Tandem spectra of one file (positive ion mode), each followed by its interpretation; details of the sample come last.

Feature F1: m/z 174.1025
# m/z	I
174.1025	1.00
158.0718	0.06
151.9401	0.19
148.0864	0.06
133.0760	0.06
Tentative composition C10H12N3+. A better scan would help confirm this. Observed at 560 s.

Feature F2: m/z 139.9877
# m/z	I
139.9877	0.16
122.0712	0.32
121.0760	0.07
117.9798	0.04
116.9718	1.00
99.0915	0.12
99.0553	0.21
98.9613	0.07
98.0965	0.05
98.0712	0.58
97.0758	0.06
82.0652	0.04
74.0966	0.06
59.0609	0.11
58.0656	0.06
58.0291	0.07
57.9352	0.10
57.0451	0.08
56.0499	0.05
Probably not a sample metabolite as such: nickel adduct ion, NiC4H6N2+. (p = 0.60). Observed at 566 s.

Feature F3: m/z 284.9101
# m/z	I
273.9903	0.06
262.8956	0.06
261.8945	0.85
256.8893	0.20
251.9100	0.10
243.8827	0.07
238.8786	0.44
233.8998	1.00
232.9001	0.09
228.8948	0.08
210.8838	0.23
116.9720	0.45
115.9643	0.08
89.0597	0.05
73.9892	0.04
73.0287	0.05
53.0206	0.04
Likely inorganic or metal-containing ion. (p = 0.80). Observed at 563 s.

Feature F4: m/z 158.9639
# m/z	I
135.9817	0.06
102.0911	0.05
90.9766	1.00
Likely inorganic or metal-containing ion. (p = 0.80). Observed at 578 s.

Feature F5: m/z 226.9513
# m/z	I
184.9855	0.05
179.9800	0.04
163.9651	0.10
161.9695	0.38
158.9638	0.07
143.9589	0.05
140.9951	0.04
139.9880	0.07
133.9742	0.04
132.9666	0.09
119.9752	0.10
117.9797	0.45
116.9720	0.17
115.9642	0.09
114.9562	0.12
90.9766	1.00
Likely inorganic or metal-containing ion. (p = 0.80). Observed at 565 s.

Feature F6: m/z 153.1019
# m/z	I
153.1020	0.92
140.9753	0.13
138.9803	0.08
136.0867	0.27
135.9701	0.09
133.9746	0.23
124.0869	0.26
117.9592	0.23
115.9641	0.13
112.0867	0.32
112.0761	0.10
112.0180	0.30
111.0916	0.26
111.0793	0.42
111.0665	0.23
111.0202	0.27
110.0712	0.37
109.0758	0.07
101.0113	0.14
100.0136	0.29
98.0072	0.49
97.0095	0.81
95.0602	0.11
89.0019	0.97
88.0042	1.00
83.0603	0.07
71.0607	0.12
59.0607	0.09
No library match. Formula: undetermined. Neutral losses: C2H2O to 111.0916. Fragments with one fitting formula: 124.0869 C6H10N3+, 112.0867 C5H10N3+, 112.0761 C6H10NO+, 111.0916 C6H11N2+, 111.0665 C4H7N4+, 110.0712 C5H8N3+, 109.0758 C6H9N2+, 95.0602 C5H7N2+, 83.0603 C4H7N2+, 71.0607 C3H7N2+, 59.0607 C2H7N2+. Observed at 576 s.

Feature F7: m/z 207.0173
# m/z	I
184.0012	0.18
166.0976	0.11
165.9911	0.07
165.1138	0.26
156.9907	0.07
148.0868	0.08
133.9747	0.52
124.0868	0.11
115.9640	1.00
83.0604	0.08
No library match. Formula: undetermined. Fragments with one fitting formula: 83.0604 C4H7N2+. Observed at 555 s.

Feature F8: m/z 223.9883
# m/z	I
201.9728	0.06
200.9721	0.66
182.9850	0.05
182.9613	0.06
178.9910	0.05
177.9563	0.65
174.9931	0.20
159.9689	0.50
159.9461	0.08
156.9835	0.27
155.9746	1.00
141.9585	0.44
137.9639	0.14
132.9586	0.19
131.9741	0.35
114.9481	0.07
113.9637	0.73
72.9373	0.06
Likely inorganic or metal-containing ion. (p = 0.80). Observed at 554 s.

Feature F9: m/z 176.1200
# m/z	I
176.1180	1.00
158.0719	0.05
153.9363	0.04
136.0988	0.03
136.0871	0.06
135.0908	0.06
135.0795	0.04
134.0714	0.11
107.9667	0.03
Tentative composition C10H14N3+. (p = 0.89). Observed at 559 s.
Assigned peaks: 134.0714: C7H8N3+ (C3H6 lost); 135.0795: C7H9N3+•; 135.0908: C8H11N2+ (C2H3N lost); 136.0871: C7H10N3+ (C3H4 lost); 136.0988: C8H12N2+•; 176.1180: precursor

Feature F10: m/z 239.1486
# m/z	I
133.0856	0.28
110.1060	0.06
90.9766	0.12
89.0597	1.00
Tentatively pentaethylene glycol, OCCOCCOCCOCCOCCO (C10H22O6, [M+H]+). (p = 0.67). Observed at 571 s.
Assigned peaks: 89.0597: C4H9O2+ (C6H14O4 lost); 133.0856: C6H13O3+ (C4H10O3 lost)
Structure candidates for C10H22O6 [M+H]+, most likely first: pentaethylene glycol, OCCOCCOCCOCCOCCO: 67%; none of these: 33%

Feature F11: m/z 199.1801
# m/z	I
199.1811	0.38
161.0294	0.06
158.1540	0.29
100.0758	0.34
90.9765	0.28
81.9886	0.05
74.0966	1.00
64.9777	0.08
C11H23N2O+; most likely C11H22N2O as [M+H]+. No structure assigned. Likely class: Organic carbonic acids and derivatives. (p = 0.90). Observed at 557 s.
Assigned peaks: 74.0966: C4H12N+ (C7H11NO lost); 100.0758: C5H10NO+ (C6H13N lost); 158.1540: C9H20NO+ (C2H3N lost); 199.1811: precursor
Structure candidates for C11H22N2O [M+H]+, most likely first: 3-cyclohexyl-1,1-diethylurea, CCN(CC)C(=O)NC1CCCCC1: 20%; none of these: 80%

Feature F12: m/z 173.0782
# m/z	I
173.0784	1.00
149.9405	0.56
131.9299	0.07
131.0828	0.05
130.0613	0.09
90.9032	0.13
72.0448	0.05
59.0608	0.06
Likely inorganic or metal-containing ion. A better scan would help confirm this. (p = 0.78). Observed at 558 s.

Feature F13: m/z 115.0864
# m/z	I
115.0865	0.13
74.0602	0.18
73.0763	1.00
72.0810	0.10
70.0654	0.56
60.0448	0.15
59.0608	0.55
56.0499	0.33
C5H11N2O+; most likely C5H10N2O as [M+H]+. No structure assigned. (p = 0.74). Observed at 563 s.
Assigned peaks: 56.0499: C3H6N+ (C2H5NO lost); 59.0608: C2H7N2+ (C3H4O lost); 60.0448: C2H6NO+ (C3H5N lost); 70.0654: C4H8N+ (CH3NO lost); 72.0810: C4H10N+ (HNCO lost); 73.0763: C3H9N2+ (C2H2O lost); 74.0602: C3H8NO+ (C2H3N lost); 115.0865: precursor
Structure candidates for C5H10N2O [M+H]+, most likely first: N-ethanimidoyl-N-methylacetamide, CC(=N)N(C)C(C)=O: 10%; none of these: 90%

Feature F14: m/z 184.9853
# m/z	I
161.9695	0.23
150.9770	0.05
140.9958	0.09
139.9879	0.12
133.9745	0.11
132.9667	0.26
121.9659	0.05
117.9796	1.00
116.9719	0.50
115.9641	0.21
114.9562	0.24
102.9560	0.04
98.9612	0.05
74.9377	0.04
Likely inorganic or metal-containing ion. (p = 0.80). Observed at 572 s.

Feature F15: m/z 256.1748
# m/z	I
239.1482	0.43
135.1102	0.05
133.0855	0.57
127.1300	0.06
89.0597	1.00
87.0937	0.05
[M+NH4]+ of C10H22O6; probably pentaethylene glycol, OCCOCCOCCOCCOCCO or a near isomer. Likely class: Organooxygen compounds. (p = 0.74). Observed at 567 s.
Assigned peaks: 89.0597: C4H9O2+ (C6H17NO4 lost); 133.0855: C6H13O3+ (C4H13NO3 lost); 239.1482: C10H23O6+ (NH3 lost)
Structure candidates for C10H22O6 [M+NH4]+, most likely first: pentaethylene glycol, OCCOCCOCCOCCOCCO: 45%; none of these: 55%

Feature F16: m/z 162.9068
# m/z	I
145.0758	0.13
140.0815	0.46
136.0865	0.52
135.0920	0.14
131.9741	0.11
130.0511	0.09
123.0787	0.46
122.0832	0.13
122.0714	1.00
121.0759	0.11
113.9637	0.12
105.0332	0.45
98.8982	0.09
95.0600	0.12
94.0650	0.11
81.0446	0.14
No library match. Formula: undetermined. Observed at 555 s.

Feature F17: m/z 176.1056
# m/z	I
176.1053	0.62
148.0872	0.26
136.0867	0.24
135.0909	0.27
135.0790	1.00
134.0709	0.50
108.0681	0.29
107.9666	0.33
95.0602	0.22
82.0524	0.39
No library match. Formula: undetermined. Fragments with one fitting formula: 136.0867 C7H10N3+, 135.0909 C8H11N2+, 134.0709 C7H8N3+. Observed at 567 s.

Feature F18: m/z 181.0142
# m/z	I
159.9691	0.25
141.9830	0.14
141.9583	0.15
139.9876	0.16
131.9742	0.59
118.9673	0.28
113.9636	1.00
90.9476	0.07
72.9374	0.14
Likely inorganic or metal-containing ion. (p = 0.80). Observed at 574 s.

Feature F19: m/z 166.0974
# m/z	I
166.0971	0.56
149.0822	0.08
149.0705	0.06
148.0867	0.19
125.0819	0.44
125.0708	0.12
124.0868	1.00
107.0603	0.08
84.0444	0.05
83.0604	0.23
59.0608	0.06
C8H12N3O+; most likely C8H11N3O as [M+H]+. No structure assigned. (p = 0.89). Observed at 568 s.
Assigned peaks: 59.0608: C2H7N2+ (C6H5NO lost); 83.0604: C4H7N2+ (C4H5NO lost); 84.0444: C4H6NO+ (C4H6N2 lost); 107.0603: C6H7N2+ (C2H5NO lost); 124.0868: C6H10N3+ (C2H2O lost); 125.0708: C6H9N2O+ (C2H3N lost); 148.0867: C8H10N3+ (H2O lost); 149.0705: C8H9N2O+ (NH3 lost); 166.0971: precursor
Structure candidates for C8H11N3O [M+H]+, most likely first: N-(2,5-dimethylpyrimidin-4-yl)acetamide, CC(=O)Nc1nc(C)ncc1C (in silico): 9%; CC(=O)Nc1cnc(C)nc1C (in silico): 4%; CC(=O)Nc1nc(C)cnc1C (in silico): 4%; none of these: 83%

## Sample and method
Acquired on: Q Exactive
Run details: run type: blank
Title: SEED - Saliva Dataset
Tags: saliva, human, SEED
